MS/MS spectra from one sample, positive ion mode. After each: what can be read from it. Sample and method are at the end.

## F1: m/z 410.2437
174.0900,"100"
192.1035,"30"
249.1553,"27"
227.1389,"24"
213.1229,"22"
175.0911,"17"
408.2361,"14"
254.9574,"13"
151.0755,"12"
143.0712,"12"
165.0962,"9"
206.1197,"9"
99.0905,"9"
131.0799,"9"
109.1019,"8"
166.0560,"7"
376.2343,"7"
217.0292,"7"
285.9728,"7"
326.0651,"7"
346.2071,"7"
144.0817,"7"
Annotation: Fragments with one fitting formula: 131.0799 C5H11N2O2+, 109.1019 C8H13+, 99.0905 C5H11N2+. Retention time: 8.5 min.

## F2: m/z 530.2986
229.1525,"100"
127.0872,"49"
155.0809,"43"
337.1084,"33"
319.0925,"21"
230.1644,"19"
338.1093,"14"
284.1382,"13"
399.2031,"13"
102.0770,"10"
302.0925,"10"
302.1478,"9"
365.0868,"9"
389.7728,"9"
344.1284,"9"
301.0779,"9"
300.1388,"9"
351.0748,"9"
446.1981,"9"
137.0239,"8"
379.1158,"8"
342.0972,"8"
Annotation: Ion C27H40N5O6+, likely [M+H]+ of C27H39N5O6; structure open. Class: Polypeptides. A better scan would help confirm this. Retention time: 8.5 min.
Candidates for C27H39N5O6 [M+H]+, with the chance of each: 40% CCC(C)C(NC(=O)C1CCCN1C(=O)C(Cc1ccccc1)NC(=O)C1CCCN1C(=O)CN)C(=O)O; 17% CC(C)CC(NC(=O)C1CCCN1C(=O)C(Cc1ccccc1)NC(=O)C1CCCN1C(=O)CN)C(=O)O; 43% something else
Fragment ions: 127.0872 C6H11N2O+; 137.0239 C7H5O3+; 155.0809 C7H11N2O2+; 229.1525 C11H21N2O3+; 230.1644 C14H20N3+; 319.0925 C15H15N2O6+; 342.0972 C18H16NO6+

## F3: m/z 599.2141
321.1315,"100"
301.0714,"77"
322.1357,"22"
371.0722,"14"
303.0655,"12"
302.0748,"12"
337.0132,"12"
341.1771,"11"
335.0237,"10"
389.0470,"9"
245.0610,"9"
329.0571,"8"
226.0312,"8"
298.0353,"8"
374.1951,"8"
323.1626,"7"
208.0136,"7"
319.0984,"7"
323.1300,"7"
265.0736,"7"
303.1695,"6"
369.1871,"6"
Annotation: Ranked ion formulas (unconfirmed): C31H35O12+, score 0.28. Retention time: 8.9 min.

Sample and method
Source given for the study: Colostethus panamansis
Instrument: maXis
Run details: setting: ventral skin; extract: ethyl acetate; medium: R2A broth
Dataset: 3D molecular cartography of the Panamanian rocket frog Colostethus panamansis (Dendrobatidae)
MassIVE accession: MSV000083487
